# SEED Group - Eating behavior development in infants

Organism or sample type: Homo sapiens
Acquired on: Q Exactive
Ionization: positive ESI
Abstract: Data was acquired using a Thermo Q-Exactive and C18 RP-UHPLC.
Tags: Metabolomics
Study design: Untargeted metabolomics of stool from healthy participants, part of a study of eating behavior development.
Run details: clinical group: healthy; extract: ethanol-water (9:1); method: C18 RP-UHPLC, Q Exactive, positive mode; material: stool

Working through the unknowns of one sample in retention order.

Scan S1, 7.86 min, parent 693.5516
strong (>30%): 552.5345 [C35H70NO3+ (loss of C2H8NO4P)] 89.0597
medium (5-30%): 133.0857 326.3050 [C20H40NO2+] 81.0700 [C6H9+] 95.0855 [C7H11+] 57.0703 [C4H9+] 553.5377 83.0856 [C6H11+] 71.0857 [C5H11+] 308.2932 87.0441 [C4H7O2+] 67.0546 [C5H7+] 109.1012 [C8H13+] 97.1011 [C7H13+] 69.0703 [C5H9+] 60.0449 [C2H6NO+] 266.2836 [C18H36N+] 283.2631 [C18H35O2+] 85.1014 [C6H13+] 177.1121 534.5245 [C35H68NO2+ (loss of C2H10NO5P)] 307.2628 [C20H35O2+] 55.0548 [C4H7+] 59.0496 [C3H7O+] 123.1169 [C9H15+] 73.0651 [C4H9O+] 284.2932
What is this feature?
C37H78N2O7P+; most likely C37H77N2O7P as [M+H]+. No structure assigned. This scan alone may not settle the call. Confidence 0.80.

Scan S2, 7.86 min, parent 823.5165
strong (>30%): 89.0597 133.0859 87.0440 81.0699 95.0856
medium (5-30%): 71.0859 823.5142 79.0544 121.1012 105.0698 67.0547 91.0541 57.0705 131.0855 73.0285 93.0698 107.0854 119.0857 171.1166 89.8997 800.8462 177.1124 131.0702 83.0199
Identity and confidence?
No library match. No confident formula. By mass alone: 171.1166 C13H15+, 131.0855 C10H11+, 131.0702 C6H11O3+, 121.1012 C9H13+, 119.0857 C9H11+, 107.0854 C8H11+, 105.0698 C8H9+, 95.0856 C7H11+, 93.0698 C7H9+, 91.0541 C7H7+, 89.0597 C4H9O2+, 87.0440 C4H7O2+, 81.0699 C6H9+, 79.0544 C6H7+, 73.0285 C3H5O2+, 71.0859 C5H11+, 67.0547 C5H7+. Possible markers: 89.0597 (polyethylene glycol unit).

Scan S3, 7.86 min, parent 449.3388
strong (>30%): 255.2315 [C16H31O2+ (loss of C13H15Na)] 98.9841 183.1743 [C12H23O+]
medium (5-30%): 95.0855 [C7H11+] 99.0804 [C6H11O+] 109.1012 [C8H13+] 71.0858 [C5H11+] 113.0959 [C7H13O+] 85.1012 [C6H13+] 57.0704 [C4H9+] 85.0649 [C5H9O+] 165.1636 [C12H21+] 81.0701 [C6H9+] 281.1505 [C17H22NaO2+ (loss of C12H24)]
weak (<5%): 97.1010 69.0701 73.0286 123.1168 67.0545 71.0494 184.1774 283.2628 389.2675
Annotation?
C29H46NaO2+; most likely C29H46O2 as [M+Na]+. No structure assigned. Class: Prenol lipids. Another ion of the same compound would help confirm this. Confidence 0.75.

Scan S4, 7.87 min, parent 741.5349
strong (>30%): 283.2626 [C18H35O2+]
medium (5-30%): 89.0597 [C4H9O2+] 133.0858 284.2659
weak (<5%): 57.0703 87.0441
Which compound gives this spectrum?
[M+H]+ of C38H76O13; probably CCCCCCCCCCCCCCCC(=O)OCCOCCOCCOCCOCCOCCOCCOCCOCCOCCOCCO or a near isomer. Confidence 0.74.
Chance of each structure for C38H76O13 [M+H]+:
  CCCCCCCCCCCCCCCC(=O)OCCOCCOCCOCCOCCOCCOCCOCCOCCOCCOCCO: 74%
  other: 26%

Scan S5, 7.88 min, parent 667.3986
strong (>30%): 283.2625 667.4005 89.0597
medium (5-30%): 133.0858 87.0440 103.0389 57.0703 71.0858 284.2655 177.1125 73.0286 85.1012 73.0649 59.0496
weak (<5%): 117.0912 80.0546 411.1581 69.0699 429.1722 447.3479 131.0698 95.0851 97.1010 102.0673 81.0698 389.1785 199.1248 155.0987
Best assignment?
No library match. No confident formula. By mass alone: 103.0389 C4H7O3+, 89.0597 C4H9O2+, 87.0440 C4H7O2+, 85.1012 C6H13+, 73.0649 C4H9O+, 73.0286 C3H5O2+, 71.0858 C5H11+, 59.0496 C3H7O+, 57.0703 C4H9+. Possible markers: 89.0597 (polyethylene glycol unit).

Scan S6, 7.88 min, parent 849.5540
strong (>30%): 849.5566 [C42H82NaO15+ (precursor)] 89.0596 [C4H9O2+] 133.0857 87.0441 [C4H7O2+]
medium (5-30%): 81.0699 [C6H9+] 95.0853 [C7H11+] 59.0496 [C3H7O+] 79.0544 [C6H7+] 145.1009 [C11H13+] 117.0699 [C9H9+] 133.1010 57.0702 [C4H9+] 91.0541 [C7H7+] 121.1007 [C9H13+] 107.0851 [C8H11+] 131.0856 [C10H11+] 71.0857 [C5H11+] 105.0697 [C8H9+] 67.0547 [C5H7+] 129.0702 [C10H9+] 119.0854 [C9H11+] 93.0696 [C7H9+] 171.1160 [C13H15+] 346.2760 146.9823 159.1169 [C12H15+] 151.1473 [C11H19+] 109.1007 [C8H13+]
Annotation?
[M+Na]+ of C42H82O15; a weak lead is CCCCCCCCCC(=O)OCCOCCOCCOCCOCCOCCOCCOCCOCCOCCOCCOCCOC(=O)CCCCCCC or something close to it. Another ion of the same compound would help confirm this. Confidence 0.51.

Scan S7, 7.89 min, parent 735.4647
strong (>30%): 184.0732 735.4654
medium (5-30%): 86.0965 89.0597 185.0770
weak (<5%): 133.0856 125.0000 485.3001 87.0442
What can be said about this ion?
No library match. No confident formula. By mass alone: 89.0597 C4H9O2+, 86.0965 C5H12N+.

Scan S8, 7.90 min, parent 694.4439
strong (>30%): 552.5343 694.4456 [C38H65NO8P+ (precursor)] 553.5385 89.0596
medium (5-30%): 95.0854 [C7H11+] 81.0701 [C6H9+] 326.3053 [C20H40NO2+] 67.0545 [C5H7+] 307.2626 [C20H35O2+] 133.0858 69.0701 [C5H9+] 227.2003 [C14H27O2+] 71.0857 [C5H11+] 83.0857 [C6H11+] 308.2942 [C20H38NO+] 109.1011 [C8H13+] 87.0440 [C4H7O2+] 97.1010 [C7H13+] 57.0703 [C4H9+] 60.0448 [C2H6NO+] 59.0497 [C3H7O+] 266.2826 84.0443 [C4H6NO+] 93.0697 [C7H9+] 55.0547 [C4H7+] 177.1116 121.1015 [C9H13+] 447.3460 [C28H47O4+]
Which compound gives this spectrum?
Best ion formula, uncertain: C38H65NO8P+. Confidence 0.58.

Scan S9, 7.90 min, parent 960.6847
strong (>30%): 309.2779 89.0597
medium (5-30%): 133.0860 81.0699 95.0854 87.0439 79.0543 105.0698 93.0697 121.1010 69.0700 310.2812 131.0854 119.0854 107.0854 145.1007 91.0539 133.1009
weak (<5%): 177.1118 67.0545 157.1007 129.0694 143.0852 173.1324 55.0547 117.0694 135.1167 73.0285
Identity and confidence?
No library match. No confident formula. By mass alone: 145.1007 C11H13+, 131.0854 C10H11+, 121.1010 C9H13+, 119.0854 C9H11+, 107.0854 C8H11+, 105.0698 C8H9+, 95.0854 C7H11+, 93.0697 C7H9+, 91.0539 C7H7+, 89.0597 C4H9O2+, 87.0439 C4H7O2+, 81.0699 C6H9+, 79.0543 C6H7+, 69.0700 C5H9+. Possible markers: 89.0597 (polyethylene glycol unit).

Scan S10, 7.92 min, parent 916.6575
strong (>30%): 309.2779 [C20H37O2+] 89.0597 [C4H9O2+]
medium (5-30%): 133.0858 310.2810 87.0440 [C4H7O2+] 177.1120 [C8H17O4+] 81.0700 [C6H9+] 95.0854 [C7H11+]
weak (<5%): 69.0702 [C5H9+] 67.0545 83.0855 353.3057 121.1013 55.0547 109.1013 97.1011 107.0854 91.0542 117.0910
Identity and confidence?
[M+NH4]+ of C46H90O16; probably CCCCCCCCC=CCCCCCCCC(=O)OCCOCCOCCOCCOCCOCCOCCOCCOCCOCCOCCOCCOCCOCCO or a near isomer. Confidence 0.74.
Chance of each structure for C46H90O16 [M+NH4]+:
  CCCCCCCCC=CCCCCCCCC(=O)OCCOCCOCCOCCOCCOCCOCCOCCOCCOCCOCCOCCOCCOCCO: 74%
  other: 26%

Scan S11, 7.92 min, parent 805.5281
strong (>30%): 805.5289 [C40H78NaO14+ (precursor)]
medium (5-30%): 89.0596 [C4H9O2+] 95.0858 [C7H11+] 87.0440 [C4H7O2+] 81.0699 [C6H9+] 133.0858 67.0546 [C5H7+] 79.0543 [C6H7+] 121.1011 [C9H13+] 71.0858 [C5H11+] 367.3378 93.0700 [C7H9+] 107.0856 [C8H11+] 447.2722 105.0698 [C8H9+] 135.1169 [C10H15+] 131.0859 [C10H11+] 159.1174 [C12H15+]
weak (<5%): 149.1324 [C11H17+] 109.1010 [C8H13+] 119.0855 [C9H11+] 123.1169 [C9H15+] 147.1170 [C11H15+] 177.1119 [C8H17O4+] 57.0702 [C4H9+] 171.1384 [C10H19O2+] 91.0546 [C7H7+] 161.1328 [C12H17+]
Annotation?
C40H78NaO14+; most likely C40H78O14 as [M+Na]+. No structure assigned. Another ion of the same compound would help confirm this. Confidence 0.83.

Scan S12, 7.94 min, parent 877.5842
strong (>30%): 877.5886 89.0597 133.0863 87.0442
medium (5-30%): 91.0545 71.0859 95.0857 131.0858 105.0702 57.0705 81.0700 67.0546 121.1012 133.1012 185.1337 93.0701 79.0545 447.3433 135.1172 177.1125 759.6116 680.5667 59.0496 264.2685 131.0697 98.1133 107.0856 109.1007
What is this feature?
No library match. No confident formula. By mass alone: 135.1172 C10H15+, 131.0858 C10H11+, 121.1012 C9H13+, 109.1007 C8H13+, 107.0856 C8H11+, 105.0702 C8H9+, 95.0857 C7H11+, 93.0701 C7H9+, 91.0545 C7H7+, 89.0597 C4H9O2+, 87.0442 C4H7O2+, 81.0700 C6H9+, 79.0545 C6H7+, 71.0859 C5H11+, 67.0546 C5H7+, 59.0496 C3H7O+. Possible markers: 91.0545 (benzyl or tropylium), 89.0597 (polyethylene glycol unit).

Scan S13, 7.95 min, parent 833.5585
strong (>30%): 833.5596 [C42H82NaO14+ (precursor)]
medium (5-30%): 89.0596 [C4H9O2+] 551.3038 [C24H48NaO12+] 87.0441 [C4H7O2+] 133.0857
weak (<5%): 93.0700 [C7H9+] 81.0699 [C6H9+] 67.0545 [C5H7+] 85.1014 [C6H13+] 95.0857 [C7H11+] 79.0542 [C6H7+] 71.0855 [C5H11+] 310.2792 57.0703 [C4H9+] 145.1014 [C11H13+] 147.1163 [C11H15+] 90.0627 107.0851 [C8H11+] 117.0700 [C9H9+] 171.1373 [C10H19O2+] 109.1012 [C8H13+] 252.2296 243.1224 [C12H19O5+] 95.0484 [C6H7O+] 73.0287 [C3H5O2+] 242.8597 151.8329 59.0495 [C3H7O+]
Best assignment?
Best ion formula, uncertain: C42H82NaO14+. Another ion of the same compound would help confirm this. Confidence 0.68.

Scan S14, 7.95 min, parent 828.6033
strong (>30%): 309.2781 [C20H37O2+] 89.0597 [C4H9O2+]
medium (5-30%): 133.0859 310.2812
weak (<5%): 177.1121 [C8H17O4+] 95.0855 87.0441 69.0702 81.0700 83.0856 353.3049 97.1012
Best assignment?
[M+NH4]+ of C42H82O14; a weak lead is CCCCCCCCC=CCCCCCCCC(=O)OCCOCCOCCOCCOCCOCCOCCOCCOCCOCCOCCOCCO or something close to it. Confidence 0.69.
Chance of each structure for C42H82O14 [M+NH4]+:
  CCCCCCCCC=CCCCCCCCC(=O)OCCOCCOCCOCCOCCOCCOCCOCCOCCOCCOCCOCCO: 69%
  other: 31%

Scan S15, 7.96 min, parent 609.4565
strong (>30%): 283.2626 [C18H35O2+]
medium (5-30%): 89.0597 [C4H9O2+] 284.2659 133.0858
weak (<5%): 101.0596 57.0703
Identity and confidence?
[M+H]+ of C32H64O10; probably CCCCCCCCCCCCCCCC(=O)OCCOCCOCCOCCOCCOCCOCCOCCO or a near isomer. Class: Fatty Acyls. Confidence 0.73.
Chance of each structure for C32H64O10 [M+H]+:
  CCCCCCCCCCCCCCCC(=O)OCCOCCOCCOCCOCCOCCOCCOCCO: 73%
  other: 27%

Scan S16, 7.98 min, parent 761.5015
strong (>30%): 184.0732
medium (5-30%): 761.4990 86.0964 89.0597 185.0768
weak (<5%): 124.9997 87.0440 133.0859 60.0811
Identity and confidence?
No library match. No confident formula. By mass alone: 89.0597 C4H9O2+, 86.0964 C5H12N+.

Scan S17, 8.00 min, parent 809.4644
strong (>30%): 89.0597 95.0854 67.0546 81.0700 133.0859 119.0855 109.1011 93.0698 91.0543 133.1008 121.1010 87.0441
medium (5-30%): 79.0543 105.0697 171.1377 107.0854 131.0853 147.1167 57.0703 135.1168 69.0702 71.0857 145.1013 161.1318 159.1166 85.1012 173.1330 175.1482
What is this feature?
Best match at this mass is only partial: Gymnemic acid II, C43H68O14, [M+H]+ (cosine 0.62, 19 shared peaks). No confident formula. By mass alone: 173.1330 C13H17+, 171.1377 C10H19O2+, 159.1166 C12H15+, 147.1167 C11H15+, 145.1013 C11H13+, 135.1168 C10H15+, 131.0853 C10H11+, 121.1010 C9H13+, 119.0855 C9H11+, 109.1011 C8H13+, 107.0854 C8H11+, 105.0697 C8H9+, 95.0854 C7H11+, 93.0698 C7H9+, 91.0543 C7H7+, 89.0597 C4H9O2+, 87.0441 C4H7O2+, 85.1012 C6H13+, 81.0700 C6H9+, 79.0543 C6H7+, 71.0857 C5H11+, 69.0702 C5H9+, 67.0546 C5H7+, 57.0703 C4H9+. Possible markers: 91.0543 (benzyl or tropylium), 89.0597 (polyethylene glycol unit).

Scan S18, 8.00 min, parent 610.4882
strong (>30%): 283.2629 [C18H35O2+] 89.0596 133.0858 87.0441 [C4H7O2+]
medium (5-30%): 71.0859 [C5H11+] 284.2660 177.1118 95.0855 [C7H11+] 115.0751 [C6H11O2+] 57.0703 [C4H9+] 311.2938 [C20H39O2+] 85.1010 [C6H13+] 81.0701 [C6H9+] 543.3879 101.0596 [C5H9O2+] 107.0856 [C8H11+] 79.0543 [C6H7+] 93.0698 [C7H9+] 69.0701 [C5H9+] 447.3511 59.0495 [C3H7O+] 73.0649 [C4H9O+] 67.0544 [C5H7+] 97.0645 [C6H9O+]
weak (<5%): 188.1027 121.1013 [C9H13+] 121.0649 [C8H9O+] 109.1013 [C8H13+]
What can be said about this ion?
C32H68NO9+; most likely C32H64O9 as [M+NH4]+. No structure assigned. Confidence 0.73.
Chance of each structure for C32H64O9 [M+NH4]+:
  CCCCCCCCCCCCCCCC(=O)OCCOCCOCCOCCOCCOCCOCCOCC: 49%
  CCCCCCCCCCCCCCCCCC(=O)OCCOCCOCCOCCOCCOCCOCCO: 8%
  other: 43%

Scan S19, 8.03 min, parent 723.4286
strong (>30%): 309.2777 [C20H37O2+] 171.1379 [C10H19O2+] 95.0855 [C7H11+] 89.0597 [C4H9O2+] 723.4277 [C39H63O12+ (precursor)] 81.0699 [C6H9+] 67.0545 [C5H7+]
medium (5-30%): 93.0698 [C7H9+] 121.1011 [C9H13+] 133.0858 109.1011 [C8H13+] 663.4089 [C37H59O10+ (loss of C2H4O2)] 543.3654 107.0852 [C8H11+] 483.3435 87.0440 [C4H7O2+] 79.0544 [C6H7+] 69.0701 [C5H9+] 133.1009 119.0853 [C9H11+] 71.0859 [C5H11+] 135.1165 [C10H15+] 603.3875 [C35H55O8+ (loss of C4H8O4)] 57.0703 [C4H9+] 85.1012 [C6H13+] 105.0699 [C8H9+] 172.1412 91.0540 [C7H7+]
Annotation?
Best ion formula, uncertain: C39H63O12+. This scan alone may not settle the call. Confidence 0.61.
